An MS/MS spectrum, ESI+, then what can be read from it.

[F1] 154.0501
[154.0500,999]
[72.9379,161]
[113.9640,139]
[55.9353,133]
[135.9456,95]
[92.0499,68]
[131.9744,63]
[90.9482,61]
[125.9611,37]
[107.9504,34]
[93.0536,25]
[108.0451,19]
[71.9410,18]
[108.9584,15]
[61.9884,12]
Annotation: Ion formula probably C7H8NO3+. RT = 2.1 min

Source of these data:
Source: Mus musculus
Acquired on: Q Exactive
Preparation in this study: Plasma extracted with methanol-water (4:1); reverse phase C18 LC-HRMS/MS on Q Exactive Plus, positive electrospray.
Health: healthy
Method: C18 positive, Q Exactive Plus
Material: blood plasma
Extract: methanol-water (4:1)
Strain: C57Bl/6j
Treatment: antibiotics
Project: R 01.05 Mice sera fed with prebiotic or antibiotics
